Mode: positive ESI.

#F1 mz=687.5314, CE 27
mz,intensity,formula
83.0599,10,C4H7N2+
84.0440,13,C4H6NO+
101.0704,10,C4H9N2O+
102.0544,8,C4H8NO2+
121.1005,7,C9H13+
129.0651,76,C5H9N2O2+
130.0491,100,C5H8NO3+
135.1161,7,C10H15+
147.0755,67,C5H11N2O3+
184.0720,8,
261.2195,29,C18H29O+
390.2616,7,C23H36NO4+
407.2869,9,C23H39N2O4+
546.4562,34,
Result: [M+H]+ of C41H70N2O6; a weak lead is CCCCCC=CCC=CCCCCCCCC(=O)OC(C)CCCC=CCC=CCCCCCCCC(=O)NC(CCC(N)=O)C(=O)O or something close to it. Class: Carboxylic acids and derivatives. Eluted at 9.5 min.
Chance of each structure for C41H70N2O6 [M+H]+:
CCCCCC=CCC=CCCCCCCCC(=O)OC(C)CCCC=CCC=CCCCCCCCC(=O)NC(CCC(N)=O)C(=O)O: 29%
CCCCCC=CCC=CCCCCCCCC(=O)OC(C=CCC=CCCCCC)CCCCCCC(=O)NC(CCC(N)=O)C(=O)O (in silico): 4%
not listed: 67%

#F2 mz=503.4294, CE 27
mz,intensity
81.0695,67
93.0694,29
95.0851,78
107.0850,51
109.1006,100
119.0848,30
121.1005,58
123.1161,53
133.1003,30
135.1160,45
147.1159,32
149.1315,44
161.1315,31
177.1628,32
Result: C32H56NO3+; most likely C32H52O3 as [M+NH4]+. No structure assigned. What was isolated is the M+1 isotope of that ion. Eluted at 9.5 min.

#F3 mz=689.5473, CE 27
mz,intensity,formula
83.0600,8,C4H7N2+
84.0440,12,C4H6NO+
101.0704,7,C4H9N2O+
102.0544,6,C4H8NO2+
129.0651,68,C5H9N2O2+
130.0491,100,C5H8NO3+
147.0755,53,C5H11N2O3+
245.2249,6,C18H29+
263.2352,17,C18H31O+
280.2616,7,C18H34NO+
391.2928,5,C23H39N2O3+
392.2770,8,C23H38NO4+
409.3033,24,C23H41N2O4+
621.4426,20,
Result: C41H73N2O6+; most likely C41H72N2O6 as [M+H]+. No structure assigned. Eluted at 9.5 min.
Chance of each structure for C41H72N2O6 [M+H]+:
CCCCCC=CCC=CCCCCCCCC(=O)OC(CC=CCCCCCCCC(=O)NC(CCC(N)=O)C(=O)O)CCCCCC (in silico): 9%
CCCCCC=CCC=CCCCCCCCC(=O)OC(C=CCCCCCCCC)CCCCCCC(=O)NC(CCC(N)=O)C(=O)O (in silico): 3%
not listed: 88%

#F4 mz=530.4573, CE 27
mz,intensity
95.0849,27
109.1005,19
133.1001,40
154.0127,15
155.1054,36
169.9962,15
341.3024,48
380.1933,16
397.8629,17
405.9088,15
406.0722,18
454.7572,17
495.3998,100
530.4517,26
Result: Fragments with one fitting formula: 154.0127 C6H4NO4+, 133.1001 C10H13+, 109.1005 C8H13+, 95.0849 C7H11+. Eluted at 9.5 min.

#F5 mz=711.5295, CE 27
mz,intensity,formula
79.0572,4,
129.0650,1,C5H9N2O2+
130.0492,1,C5H8NO3+
147.0758,1,C5H11N2O3+
151.0473,2,C5H8N2NaO2+
152.0309,1,C5H7NNaO3+
169.0578,2,C5H10N2NaO3+
184.0725,1,C10H11NNaO+
414.2599,1,C23H37NNaO4+
431.2848,14,C23H40N2NaO4+
564.4704,2,C36H63NNaO2+
583.4664,1,
694.4972,6,C41H69NNaO6+ (NH3 lost)
711.5233,100,C41H72N2NaO6+ (precursor)
Result: C41H72N2NaO6+; most likely C41H72N2O6 as [M+Na]+. No structure assigned. Another ion of the same compound would help confirm this. Eluted at 9.5 min.

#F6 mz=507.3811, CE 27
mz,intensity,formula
81.0694,9,C6H9+
83.0099,3,
93.0692,2,
95.0850,8,C7H11+
107.0850,2,
109.1005,4,
121.1004,3,
123.1160,4,
135.1160,3,
137.1314,3,
173.1303,2,
208.2043,2,
447.3566,100,C30H48NaO+ (C2H4O2 lost)
507.3771,47,C32H52NaO3+ (precursor)
Result: C32H52NaO3+; most likely C32H52O3 as [M+Na]+. No structure assigned. Eluted at 9.5 min.

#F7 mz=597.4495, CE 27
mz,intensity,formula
81.0694,2,
95.0851,3,
109.1006,2,
123.1161,1,
167.0667,1,
279.2298,8,C18H31O2+
280.2335,8,
281.2362,4,
282.2394,2,
301.2122,2,
315.1910,2,
317.2065,37,C18H30NaO3+
319.2221,100,C18H32NaO3+
597.4448,50,C36H62NaO5+ (precursor)
Result: C36H62NaO5+; most likely C36H62O5 as [M+Na]+. No structure assigned. Another ion of the same compound would help confirm this. Eluted at 9.5 min.

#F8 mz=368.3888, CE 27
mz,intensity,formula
200.1993,1,C12H26NO+
228.2303,1,C14H30NO+
256.2617,1,C16H34NO+
368.3860,100,C24H50NO+ (precursor)
Result: [M+H]+ of C24H49NO; a weak lead is N-octylhexadecanamide, CCCCCCCCCCCCCCCC(=O)NCCCCCCCC or something close to it. Eluted at 9.5 min.
Chance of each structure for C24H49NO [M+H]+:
N-dodecyldodecanamide, CCCCCCCCCCCCNC(=O)CCCCCCCCCCC: 27%
N-octylhexadecanamide, CCCCCCCCCCCCCCCC(=O)NCCCCCCCC: 16%
N-decyltetradecanamide, CCCCCCCCCCCCCC(=O)NCCCCCCCCCC: 10%
not listed: 47%

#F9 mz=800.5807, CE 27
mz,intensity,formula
86.0960,3,
104.1065,1,
124.9991,2,
184.0721,100,C5H15NO4P+
617.4509,2,
800.5764,3,C44H83NO9P+ (precursor)
Result: A weak lead: PC 36:3;O, C44H82NO9P, [M+H]+. Eluted at 9.5 min.

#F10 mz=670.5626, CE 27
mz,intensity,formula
81.0695,8,C6H9+
95.0851,12,C7H11+
109.1006,7,C8H13+
119.0848,10,C9H11+
121.1005,7,C9H13+
261.2195,14,C18H29O+
279.2301,30,C18H31O2+
337.2711,9,C21H37O3+
339.2870,100,C21H39O3+
353.2662,42,C21H37O4+
355.2815,7,C21H39O4+
371.2771,10,C21H39O5+
617.5099,45,C39H69O5+ (2 H2O + NH3 lost)
635.5198,16,C39H71O6+ (H2O + NH3 lost)
Result: Tentative composition C39H76NO7+. Eluted at 9.6 min.

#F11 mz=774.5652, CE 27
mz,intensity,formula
86.0960,3,
124.9990,1,
184.0721,100,C5H15NO4P+
774.5607,3,C42H81NO9P+ (precursor)
Result: C42H81NO9P+; most likely C42H80NO9P as [M+H]+. No structure assigned. Class: Glycerophospholipids. Eluted at 9.6 min.

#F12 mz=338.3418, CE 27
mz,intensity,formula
81.0695,28,C6H9+
83.0851,49,C6H11+
95.0851,40,C7H11+
97.1007,72,C7H13+
100.0751,23,C5H10NO+
109.1006,30,C8H13+
111.1162,32,C8H15+
114.0908,21,C6H12NO+
121.1005,30,C9H13+
135.1160,43,C10H15+
149.1315,31,C11H17+
303.3025,33,C22H39+ (H2O + NH3 lost)
321.3132,30,C22H41O+ (NH3 lost)
338.3395,100,C22H44NO+ (precursor)
Result: C22H44NO+; most likely C22H43NO as [M+H]+. No structure assigned. Eluted at 9.6 min.

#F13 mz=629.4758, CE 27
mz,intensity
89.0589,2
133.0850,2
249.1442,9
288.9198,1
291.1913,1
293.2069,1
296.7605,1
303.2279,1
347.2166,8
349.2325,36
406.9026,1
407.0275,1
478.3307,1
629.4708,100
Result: Formula candidates: C37H66NaO6+ (73% of fragment height). Fragments with one fitting formula: 133.0850 C6H13O3+, 89.0589 C4H9O2+. Eluted at 9.6 min.

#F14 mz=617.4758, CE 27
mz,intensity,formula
133.1004,4,C10H13+
134.1035,1,
195.0979,13,C9H16NaO3+
235.1288,8,C12H20NaO3+
305.2426,1,
317.2065,2,
333.2015,2,C18H30NaO4+
335.2170,51,C18H32NaO4+
349.2313,1,
406.0951,1,
406.1270,1,
470.3514,1,
599.4568,3,
617.4705,100,C36H66NaO6+ (precursor)
Result: C36H66NaO6+; most likely C36H66O6 as [M+Na]+. No structure assigned. Class: Fatty Acyls. Eluted at 9.6 min.

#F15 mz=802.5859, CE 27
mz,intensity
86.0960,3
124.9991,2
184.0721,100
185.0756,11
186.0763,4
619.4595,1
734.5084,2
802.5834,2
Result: Tentative composition C44H83NO9P+. What was isolated is the M+2 isotope of that ion. Eluted at 9.6 min.

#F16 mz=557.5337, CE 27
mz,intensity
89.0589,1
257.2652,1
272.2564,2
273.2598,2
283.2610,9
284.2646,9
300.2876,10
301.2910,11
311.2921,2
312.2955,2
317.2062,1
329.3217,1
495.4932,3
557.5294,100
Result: Tentative composition C34H70NO4+. What was isolated is the M+1 isotope of that ion. Eluted at 9.6 min.

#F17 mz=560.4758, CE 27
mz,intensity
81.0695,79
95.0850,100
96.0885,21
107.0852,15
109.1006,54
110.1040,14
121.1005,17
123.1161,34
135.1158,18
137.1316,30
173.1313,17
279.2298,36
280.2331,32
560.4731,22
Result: Tentative composition C36H63O4+. What was isolated is the M+1 isotope of that ion. Eluted at 9.6 min.

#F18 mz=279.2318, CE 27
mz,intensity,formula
81.0695,57,C6H9+
93.0694,15,C7H9+
95.0851,71,C7H11+
107.0850,13,C8H11+
109.1007,32,C8H13+
121.1005,16,C9H13+
123.1161,16,C9H15+
135.1162,10,C10H15+
137.1318,10,C10H17+
147.1161,11,C11H15+
149.0224,100,
173.1312,8,
261.2197,9,C18H29O+ (H2O lost)
279.2298,13,C18H31O2+ (precursor)
Result: The ion is C18H31O2+. Eluted at 9.6 min.

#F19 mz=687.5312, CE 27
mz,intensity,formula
83.0600,11,C4H7N2+
84.0439,18,C4H6NO+
95.0850,6,C7H11+
101.0703,9,C4H9N2O+
129.0651,67,C5H9N2O2+
130.0491,100,C5H8NO3+
147.0755,71,C5H11N2O3+
147.1160,9,C11H15+
159.1157,7,C12H15+
184.0721,24,C9H12O4+•
241.1935,7,C18H25+
259.2037,18,C18H27O+
261.2195,14,C18H29O+
546.4562,41,
Result: [M+H]+ of C41H70N2O6; a weak lead is CCCCCC=CCC=CCCCCCCCC(=O)OC(C)CCCC=CCC=CCCCCCCCC(=O)NC(CCC(N)=O)C(=O)O or something close to it. Eluted at 9.6 min.
Chance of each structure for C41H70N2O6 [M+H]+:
CCCCCC=CCC=CCCCCCCCC(=O)OC(C)CCCC=CCC=CCCCCCCCC(=O)NC(CCC(N)=O)C(=O)O: 28%
CCCCCC=CCC=CCCCCCCCC(=O)OC(C=CCC=CCCCCC)CCCCCCC(=O)NC(CCC(N)=O)C(=O)O (in silico): 4%
not listed: 68%

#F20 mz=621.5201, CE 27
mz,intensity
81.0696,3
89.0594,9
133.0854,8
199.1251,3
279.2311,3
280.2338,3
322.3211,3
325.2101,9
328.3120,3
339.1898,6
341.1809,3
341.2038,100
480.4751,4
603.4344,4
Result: Fragments with one fitting formula: 133.0854 C6H13O3+, 89.0594 C4H9O2+. Eluted at 9.6 min.

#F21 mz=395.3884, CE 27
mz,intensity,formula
81.0695,9,C6H9+
83.0850,7,C6H11+
85.1005,3,C6H13+
95.0851,12,C7H11+
97.1007,10,C7H13+
109.1006,9,C8H13+
111.1160,5,C8H15+
113.0952,5,C7H13O+
121.1002,5,C9H13+
123.1158,6,C9H15+
127.1107,6,C8H15O+
135.1157,4,C10H15+
137.1312,4,C10H17+
395.3857,100,C26H51O2+ (precursor)
Result: A weak lead: FA 26:1, C26H50O2, [M+H]+. Eluted at 9.6 min.

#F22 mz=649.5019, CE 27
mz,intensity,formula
81.0695,4,C6H9+
95.0851,4,C7H11+
121.1005,4,C9H13+
277.2146,5,C18H29O2+
278.2177,6,
335.2562,5,C21H35O3+
336.2588,7,
337.2327,10,C18H34NaO4+
337.2706,9,
338.2747,10,
393.2588,6,C21H38NaO5+
490.4594,4,
614.4825,16,
649.4968,100,C37H70NaO7+ (precursor)
Result: Tentative composition C37H70NaO7+. Eluted at 9.6 min.

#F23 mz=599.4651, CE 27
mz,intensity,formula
317.2063,2,C18H30NaO3+
319.2221,10,C18H32NaO3+
599.4604,100,C36H64NaO5+ (precursor)
Result: Tentative composition C36H64NaO5+. Another ion of the same compound would help confirm this. Eluted at 9.6 min.

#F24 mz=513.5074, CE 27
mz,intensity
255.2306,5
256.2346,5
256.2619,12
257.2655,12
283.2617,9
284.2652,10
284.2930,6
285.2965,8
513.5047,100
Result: The ion is C32H66NO3+. What was isolated is the M+1 isotope of that ion. Eluted at 9.6 min.

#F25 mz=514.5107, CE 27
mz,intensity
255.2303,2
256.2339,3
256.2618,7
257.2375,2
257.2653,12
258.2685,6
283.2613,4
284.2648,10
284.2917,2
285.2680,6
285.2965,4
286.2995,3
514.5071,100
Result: Tentative composition C32H66NO3+. What was isolated is the M+2 isotope of that ion. Eluted at 9.6 min.

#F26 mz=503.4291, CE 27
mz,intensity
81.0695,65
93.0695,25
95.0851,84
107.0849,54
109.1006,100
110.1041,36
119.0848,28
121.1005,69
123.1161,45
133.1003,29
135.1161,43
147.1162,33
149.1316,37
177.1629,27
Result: C32H56NO3+; most likely C32H52O3 as [M+NH4]+. No structure assigned. What was isolated is the M+1 isotope of that ion. Eluted at 9.6 min.

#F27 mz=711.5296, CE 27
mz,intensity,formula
79.0569,3,
79.0598,2,
129.0647,1,C5H9N2O2+
151.0471,1,C5H8N2NaO2+
152.0308,1,C5H7NNaO3+
169.0574,2,C5H10N2NaO3+
184.0721,2,C10H11NNaO+
428.2568,2,
429.2699,7,C23H38N2NaO4+
431.2857,8,C23H40N2NaO4+
564.4719,3,C36H63NNaO2+
583.4658,1,
694.4975,6,C41H69NNaO6+ (NH3 lost)
711.5237,100,C41H72N2NaO6+ (precursor)
Result: C41H72N2NaO6+; most likely C41H72N2O6 as [M+Na]+. No structure assigned. Eluted at 9.6 min.
Chance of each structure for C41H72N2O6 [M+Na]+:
CCCCCC=CCC=CC(CCCCCCC(=O)NC(CCC(N)=O)C(=O)O)OC(=O)CCCCCCCC=CCCCCCCCC (in silico): 18%
CCCCCCCCC=CCCCCCCCC(=O)OC(C)CCCC=CCC=CCCCCCCCC(=O)NC(CCC(N)=O)C(=O)O (in silico): 4%
not listed: 78%

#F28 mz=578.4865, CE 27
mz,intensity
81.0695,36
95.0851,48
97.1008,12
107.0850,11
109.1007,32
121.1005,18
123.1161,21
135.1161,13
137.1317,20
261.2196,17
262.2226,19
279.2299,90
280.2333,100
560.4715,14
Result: Tentative composition C36H65O5+. What was isolated is the M+1 isotope of that ion. Eluted at 9.6 min.

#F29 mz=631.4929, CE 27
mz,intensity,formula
81.0696,3,C6H9+
109.1004,3,C8H13+
121.1004,3,C9H13+
135.1162,3,C10H15+
151.1108,5,C10H15O+
179.1418,9,C12H19O+
206.1891,11,
277.2143,25,C18H29O2+
337.2714,17,C21H37O3+
349.2325,40,
351.2512,6,C21H35O4+
472.4482,8,
613.4789,14,C39H65O5+ (H2O lost)
631.4861,100,C39H67O6+ (precursor)
Result: Tentative composition C39H67O6+. Eluted at 9.6 min.

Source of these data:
Organism: Helicoverpa armigera
MS platform: Thermo Fusion Tribrid Orbitrap
Study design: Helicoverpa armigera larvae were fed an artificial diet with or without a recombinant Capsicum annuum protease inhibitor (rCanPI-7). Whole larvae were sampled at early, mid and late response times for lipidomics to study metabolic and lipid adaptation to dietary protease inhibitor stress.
Sample: material: whole larvae; time: mid response (12-24 h); treatment: artificial diet (control); method: positive mode; medium: artificial diet
Study: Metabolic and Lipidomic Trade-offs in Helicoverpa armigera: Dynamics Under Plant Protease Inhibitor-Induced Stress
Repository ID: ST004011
